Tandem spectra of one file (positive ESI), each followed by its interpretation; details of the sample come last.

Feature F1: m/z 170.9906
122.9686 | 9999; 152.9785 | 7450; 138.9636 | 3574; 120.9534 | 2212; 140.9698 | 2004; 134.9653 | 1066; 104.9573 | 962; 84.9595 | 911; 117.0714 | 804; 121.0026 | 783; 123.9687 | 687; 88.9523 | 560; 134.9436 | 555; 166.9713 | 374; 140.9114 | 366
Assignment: Reads as inorganic or metal-containing ion. Retention time: 1410 s.

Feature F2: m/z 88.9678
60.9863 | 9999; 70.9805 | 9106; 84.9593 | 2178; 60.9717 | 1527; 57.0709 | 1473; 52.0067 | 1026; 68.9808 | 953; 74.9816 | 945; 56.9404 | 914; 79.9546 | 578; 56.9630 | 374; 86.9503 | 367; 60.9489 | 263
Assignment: Reads as inorganic or metal-containing ion. Retention time: 1411 s.

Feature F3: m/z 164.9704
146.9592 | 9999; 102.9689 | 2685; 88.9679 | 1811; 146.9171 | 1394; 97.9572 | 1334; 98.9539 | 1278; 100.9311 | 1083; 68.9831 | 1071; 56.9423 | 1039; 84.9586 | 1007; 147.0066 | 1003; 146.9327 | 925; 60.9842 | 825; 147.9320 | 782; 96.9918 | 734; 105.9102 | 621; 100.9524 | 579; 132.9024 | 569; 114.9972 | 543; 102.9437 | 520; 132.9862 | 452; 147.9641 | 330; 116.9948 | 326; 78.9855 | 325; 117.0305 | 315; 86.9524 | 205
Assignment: Reads as inorganic or metal-containing ion. Retention time: 1417 s.

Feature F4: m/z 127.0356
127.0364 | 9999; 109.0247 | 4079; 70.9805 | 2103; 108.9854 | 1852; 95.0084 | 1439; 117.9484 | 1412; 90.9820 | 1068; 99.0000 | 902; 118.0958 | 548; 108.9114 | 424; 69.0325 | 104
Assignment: Precursor loses H2O to 109.0247, CH4O to 95.0084. Retention time: 1392 s.

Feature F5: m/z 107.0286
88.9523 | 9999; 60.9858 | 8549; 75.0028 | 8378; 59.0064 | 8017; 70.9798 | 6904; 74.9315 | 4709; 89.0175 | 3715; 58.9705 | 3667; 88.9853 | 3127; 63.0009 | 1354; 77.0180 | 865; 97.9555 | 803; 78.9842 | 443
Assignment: Precursor loses H2O to 89.0175, CH4O to 75.0028, C2H6O to 60.9858. Retention time: 1400 s.

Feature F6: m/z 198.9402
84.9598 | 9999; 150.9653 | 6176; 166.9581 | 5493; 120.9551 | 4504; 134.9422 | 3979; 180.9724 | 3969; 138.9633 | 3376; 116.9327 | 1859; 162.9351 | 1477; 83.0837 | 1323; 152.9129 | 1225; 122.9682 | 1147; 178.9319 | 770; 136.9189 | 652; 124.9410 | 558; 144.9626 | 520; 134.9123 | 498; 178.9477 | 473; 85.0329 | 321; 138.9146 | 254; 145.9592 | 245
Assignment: Reads as inorganic or metal-containing ion. Retention time: 1403 s.

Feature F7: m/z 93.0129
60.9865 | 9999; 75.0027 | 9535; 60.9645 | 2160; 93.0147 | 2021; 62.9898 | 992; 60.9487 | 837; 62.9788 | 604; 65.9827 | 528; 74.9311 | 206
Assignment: Ion CH5N2OS+, likely [M+H]+ of CH4N2OS; structure open. A better scan would help confirm this. Retention time: 1404 s.
Ranked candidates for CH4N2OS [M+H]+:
  hydroxythiourea, NC(=S)NO 0.08
  diazenyl-methyl-oxidosulfanium, C[S+]([O-])N=N 0.05
  hydroxy (1E)-N-aminomethanimidothioate, NN=CSO 0.03
  other 0.84

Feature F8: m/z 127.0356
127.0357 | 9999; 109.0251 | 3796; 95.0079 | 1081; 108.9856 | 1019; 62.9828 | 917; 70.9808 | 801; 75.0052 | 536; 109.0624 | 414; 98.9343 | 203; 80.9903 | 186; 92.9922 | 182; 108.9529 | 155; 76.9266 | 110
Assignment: Likely magnesium adduct ion: MgC3H7N2O2+. A better scan would help confirm this. Retention time: 1423 s.

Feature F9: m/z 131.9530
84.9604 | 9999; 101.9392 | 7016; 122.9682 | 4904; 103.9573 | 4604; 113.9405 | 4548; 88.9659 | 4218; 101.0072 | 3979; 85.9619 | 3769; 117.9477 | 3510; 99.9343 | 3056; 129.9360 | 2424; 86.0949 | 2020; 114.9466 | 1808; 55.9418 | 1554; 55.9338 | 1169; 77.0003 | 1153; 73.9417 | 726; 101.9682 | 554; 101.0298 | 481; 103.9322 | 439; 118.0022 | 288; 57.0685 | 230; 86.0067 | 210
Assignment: Reads as inorganic or metal-containing ion. Retention time: 1434 s.

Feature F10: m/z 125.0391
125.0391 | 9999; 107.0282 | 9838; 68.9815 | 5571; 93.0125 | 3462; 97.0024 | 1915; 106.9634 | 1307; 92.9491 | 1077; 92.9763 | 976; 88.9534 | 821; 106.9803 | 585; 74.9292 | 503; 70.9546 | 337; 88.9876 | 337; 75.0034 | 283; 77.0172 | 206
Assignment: Likely aluminium adduct ion: AlC2H10O4+. Retention time: 1412 s.

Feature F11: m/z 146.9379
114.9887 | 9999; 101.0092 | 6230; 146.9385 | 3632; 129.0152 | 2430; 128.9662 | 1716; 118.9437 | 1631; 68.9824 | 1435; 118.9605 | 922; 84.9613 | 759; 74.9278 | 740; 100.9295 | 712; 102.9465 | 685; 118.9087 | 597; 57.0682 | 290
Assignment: Reads as inorganic or metal-containing ion. Retention time: 1419 s.

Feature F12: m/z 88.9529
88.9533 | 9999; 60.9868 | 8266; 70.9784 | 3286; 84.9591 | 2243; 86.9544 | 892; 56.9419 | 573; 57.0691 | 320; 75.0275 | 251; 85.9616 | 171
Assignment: Reads as inorganic or metal-containing ion. Retention time: 1389 s.

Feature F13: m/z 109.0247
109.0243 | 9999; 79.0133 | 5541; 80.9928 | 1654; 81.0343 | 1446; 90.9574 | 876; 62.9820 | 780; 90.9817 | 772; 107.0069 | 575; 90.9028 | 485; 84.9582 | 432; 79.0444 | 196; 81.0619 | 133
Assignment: Precursor loses C2H4 to 80.9928, CH2O to 79.0133, C2H6O to 62.9820. Retention time: 1414 s.

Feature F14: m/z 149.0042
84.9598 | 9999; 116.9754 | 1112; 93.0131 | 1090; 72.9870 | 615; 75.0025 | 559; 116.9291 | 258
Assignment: Reads as inorganic or metal-containing ion. Retention time: 1399 s.

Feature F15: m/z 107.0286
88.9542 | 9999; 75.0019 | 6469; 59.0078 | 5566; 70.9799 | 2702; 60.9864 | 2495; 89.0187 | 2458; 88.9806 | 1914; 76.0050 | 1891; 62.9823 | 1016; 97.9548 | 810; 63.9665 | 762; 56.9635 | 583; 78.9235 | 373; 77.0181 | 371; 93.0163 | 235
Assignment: Precursor loses H2O to 89.0187, CH4O to 75.0019, C2H6O to 60.9864. Retention time: 1430 s.

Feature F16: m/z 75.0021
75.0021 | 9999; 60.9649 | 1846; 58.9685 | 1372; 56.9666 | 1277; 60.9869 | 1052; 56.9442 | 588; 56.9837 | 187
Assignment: Reads as inorganic or metal-containing ion. Retention time: 1390 s.

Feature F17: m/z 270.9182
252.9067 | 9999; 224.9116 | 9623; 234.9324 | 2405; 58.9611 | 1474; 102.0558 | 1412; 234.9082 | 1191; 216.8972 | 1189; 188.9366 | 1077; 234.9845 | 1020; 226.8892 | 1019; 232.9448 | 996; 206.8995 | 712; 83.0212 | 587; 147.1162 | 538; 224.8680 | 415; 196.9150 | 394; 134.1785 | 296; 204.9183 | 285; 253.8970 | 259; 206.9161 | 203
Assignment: Reads as inorganic or metal-containing ion. Retention time: 1420 s.

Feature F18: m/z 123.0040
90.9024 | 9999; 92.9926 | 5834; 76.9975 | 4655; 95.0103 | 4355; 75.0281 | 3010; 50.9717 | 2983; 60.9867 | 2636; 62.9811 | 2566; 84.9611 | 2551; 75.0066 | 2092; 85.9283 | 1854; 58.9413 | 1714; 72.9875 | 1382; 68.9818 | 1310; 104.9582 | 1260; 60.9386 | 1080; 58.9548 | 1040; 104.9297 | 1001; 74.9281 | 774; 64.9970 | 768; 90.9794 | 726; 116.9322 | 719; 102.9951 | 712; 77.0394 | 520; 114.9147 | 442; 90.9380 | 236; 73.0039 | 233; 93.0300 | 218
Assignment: Precursor loses CH2O to 92.9926, CH2O2 to 76.9975. Retention time: 1393 s.

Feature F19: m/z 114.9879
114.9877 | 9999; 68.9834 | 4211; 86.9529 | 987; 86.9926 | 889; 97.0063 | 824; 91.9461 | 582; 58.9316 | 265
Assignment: Precursor loses CO to 86.9926, CH2O2 to 68.9834. Retention time: 1416 s.

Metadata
Species: Mus musculus
MS platform: 6545 Q-TOF LC/MS
Run details: treatment: IL-4 engineered extracellular vesicles; latitude and longitude as deposited: 40.00 N, 83.02 W; material: bronchoalveolar lavage fluid; extract: chloroform-methanol-water (1:3:1); health: ARDS (acute respiratory distress syndrome)
Project: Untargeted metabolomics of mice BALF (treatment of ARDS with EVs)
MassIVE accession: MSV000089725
